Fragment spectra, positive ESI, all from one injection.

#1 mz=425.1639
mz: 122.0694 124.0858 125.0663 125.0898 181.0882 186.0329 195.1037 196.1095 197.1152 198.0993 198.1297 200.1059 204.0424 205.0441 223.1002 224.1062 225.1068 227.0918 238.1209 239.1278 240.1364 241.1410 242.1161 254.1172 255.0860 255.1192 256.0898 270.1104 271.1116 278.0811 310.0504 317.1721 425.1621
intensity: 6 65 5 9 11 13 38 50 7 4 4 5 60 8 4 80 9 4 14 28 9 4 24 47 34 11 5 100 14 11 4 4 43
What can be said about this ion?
Candidate ion formulas, none certain: C22H25N4O3S+ 0.16. Observed at 334 s.

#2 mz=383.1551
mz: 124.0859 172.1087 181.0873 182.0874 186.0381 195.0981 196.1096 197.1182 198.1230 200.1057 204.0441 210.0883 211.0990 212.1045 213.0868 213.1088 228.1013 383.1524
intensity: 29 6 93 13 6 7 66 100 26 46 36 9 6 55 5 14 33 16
assignment: [C6H10N3+] [C12H14N+] - - - - - - - [C13H14NO+] - - [C9H15N4S+] [C14H14NO+] - - - [precursor]
Identity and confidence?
Best ion formula, uncertain: C20H23N4O2S+. Class: Benzene and substituted derivatives. Observed at 375 s.

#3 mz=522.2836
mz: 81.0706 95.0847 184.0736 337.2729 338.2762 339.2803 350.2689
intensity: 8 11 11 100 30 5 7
assignment: [C6H9+] [C7H11+] - [C21H37O3+] - - [C21H36NO3+]
What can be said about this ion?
Tentatively the lipid LPS 18:2 (C24H44NO9P, [M+H]+). Observed at 391 s.

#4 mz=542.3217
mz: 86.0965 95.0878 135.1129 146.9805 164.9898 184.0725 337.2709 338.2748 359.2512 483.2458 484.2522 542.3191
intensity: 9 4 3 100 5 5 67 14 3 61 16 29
assignment: [C5H12N+] - - [C2H5NaO4P+] [C2H7NaO5P+] - - - - [C23H41NaO7P+] - [precursor]
Identity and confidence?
Likely formula C26H50NO7P ([M+Na]+, ion C26H50NNaO7P+). Class: Glycerophospholipids. Observed at 402 s.

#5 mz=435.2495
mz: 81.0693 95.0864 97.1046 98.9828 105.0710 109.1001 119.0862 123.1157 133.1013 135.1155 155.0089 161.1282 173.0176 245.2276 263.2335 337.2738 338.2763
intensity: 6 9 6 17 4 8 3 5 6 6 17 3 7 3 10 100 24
assignment: [C6H9+] [C7H11+] - [H4O4P+] - [C8H13+] - [C9H15+] [C10H13+] [C10H15+] [C3H8O5P+] - [C3H10O6P+] - [C18H31O+] [C21H37O3+] -
What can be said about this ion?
Tentatively the lipid LPA 18:2 (C21H39O7P, [M+H]+). Observed at 421 s.

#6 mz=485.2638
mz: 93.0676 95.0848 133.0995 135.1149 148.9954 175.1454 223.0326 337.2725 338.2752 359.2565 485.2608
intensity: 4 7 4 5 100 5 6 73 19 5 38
assignment: - [C7H11+] - - [C2H7NaO4P+] - - - - [C21H36NaO3+] [precursor]
Annotation?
[M+Na]+ of C23H43O7P; a weak lead is CCCCCC=CCC=CCCCCCCCC(=O)OCC(O)COP(=O)(O)OCC or something close to it. Class: Glycerophospholipids. Observed at 443 s.
Chance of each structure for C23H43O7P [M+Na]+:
- CCCCCC=CCC=CCCCCCCCC(=O)OCC(O)COP(=O)(O)OCC (0.35)
- CCCCCC=CCC=CCCCCCCCC(=O)OCC(O)COP(=O)(OC)OC (in silico) (0.07)
- something else (0.58)

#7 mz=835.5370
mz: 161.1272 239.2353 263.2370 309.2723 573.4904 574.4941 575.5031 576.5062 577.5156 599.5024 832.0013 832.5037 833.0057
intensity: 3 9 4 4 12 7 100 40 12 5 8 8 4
assignment: - [C16H31O+] [C18H31O+] - [C34H70O4P+] - [C37H67O4+] - [C37H69O4+] [C39H67O4+] - - -
Which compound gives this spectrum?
Tentatively the lipid PI 34:2 (C43H79O13P, [M+H]+). Observed at 484 s.

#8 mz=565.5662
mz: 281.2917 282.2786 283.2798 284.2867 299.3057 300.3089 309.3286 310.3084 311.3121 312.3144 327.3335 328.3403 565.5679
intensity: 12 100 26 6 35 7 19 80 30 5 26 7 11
assignment: [C18H37N2+] [C18H36NO+] - - [C18H39N2O+] - - [C20H40NO+] - - [C20H43N2O+] - [precursor]
Annotation?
[M+H]+ of C36H72N2O2; a weak lead is N-[2-(hexadecanoylamino)ethyl]octadecanamide, CCCCCCCCCCCCCCCCCC(=O)NCCNC(=O)CCCCCCCCCCCCCCC or something close to it. Class: Fatty Acyls. Observed at 530 s.
Chance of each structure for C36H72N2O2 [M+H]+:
- N-[2-(hexadecanoylamino)ethyl]octadecanamide, CCCCCCCCCCCCCCCCCC(=O)NCCNC(=O)CCCCCCCCCCCCCCC (0.43)
- something else (0.57)

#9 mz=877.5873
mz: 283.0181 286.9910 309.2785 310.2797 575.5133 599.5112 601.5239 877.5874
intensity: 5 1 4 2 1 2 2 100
assignment: - - [C20H37O2+] - [C34H71O6+] - - [precursor]
Identity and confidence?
Likely formula C44H86O15 ([M+Na]+, ion C44H86NaO15+). Another ion of the same compound would help confirm this. Observed at 531 s.

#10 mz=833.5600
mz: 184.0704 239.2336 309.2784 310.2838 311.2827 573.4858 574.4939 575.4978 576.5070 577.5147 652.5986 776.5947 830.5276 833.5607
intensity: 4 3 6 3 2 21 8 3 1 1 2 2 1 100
assignment: - [C16H31O+] [C20H37O2+] - - [C35H66NaO4+] - - - - - - - [precursor]
What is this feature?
Likely formula C42H82O14 ([M+Na]+, ion C42H82NaO14+). Another ion of the same compound would help confirm this. Observed at 533 s.

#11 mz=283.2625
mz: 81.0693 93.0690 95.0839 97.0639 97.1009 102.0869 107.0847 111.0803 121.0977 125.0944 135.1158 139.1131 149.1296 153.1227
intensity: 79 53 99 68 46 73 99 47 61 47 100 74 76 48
assignment: [C6H9+] [C7H9+] [C7H11+] [C6H9O+] [C7H13+] - [C8H11+] [C7H11O+] - [C8H13O+] [C10H15+] - [C11H17+] -
Annotation?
Likely formula C18H34O2 ([M+H]+, ion C18H35O2+). Observed at 541 s.

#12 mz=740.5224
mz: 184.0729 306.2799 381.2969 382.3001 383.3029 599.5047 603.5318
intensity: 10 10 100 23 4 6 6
assignment: - [C20H36NO+] [C23H41O4+] - - - [C39H71O4+]
What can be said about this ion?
Best ion formula, uncertain: C41H75NO8P+. This scan alone may not settle the call. Observed at 545 s.

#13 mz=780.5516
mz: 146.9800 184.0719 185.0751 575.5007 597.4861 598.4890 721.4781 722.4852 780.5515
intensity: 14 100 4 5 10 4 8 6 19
assignment: [C2H5NaO4P+] - - - - - [C39H71NaO8P+] - [precursor]
What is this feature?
Best ion formula, uncertain: C42H80NNaO8P+. Class: Glycerophospholipids. Observed at 553 s.

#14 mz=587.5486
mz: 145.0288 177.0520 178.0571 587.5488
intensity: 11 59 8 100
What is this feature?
Best ion formula, uncertain: C38H71N2O2+. This scan alone may not settle the call. Observed at 558 s.

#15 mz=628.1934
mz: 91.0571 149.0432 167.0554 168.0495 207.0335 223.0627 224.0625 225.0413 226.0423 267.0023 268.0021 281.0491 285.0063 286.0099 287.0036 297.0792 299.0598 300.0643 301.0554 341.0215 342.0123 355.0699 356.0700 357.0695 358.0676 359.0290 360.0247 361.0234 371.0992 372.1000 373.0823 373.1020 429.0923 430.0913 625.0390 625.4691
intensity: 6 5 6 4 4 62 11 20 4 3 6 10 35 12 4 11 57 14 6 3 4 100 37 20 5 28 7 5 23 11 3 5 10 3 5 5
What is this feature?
Likely siloxane background ion. Observed at 571 s.

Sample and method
Source given for the study: food metagenome
Acquired on: maXis
Preparation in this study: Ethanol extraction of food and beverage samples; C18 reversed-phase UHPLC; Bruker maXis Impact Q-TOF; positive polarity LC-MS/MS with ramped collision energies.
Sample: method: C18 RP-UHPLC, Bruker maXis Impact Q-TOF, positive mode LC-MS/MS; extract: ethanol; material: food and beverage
Project: Global Foodomics dataset 3500
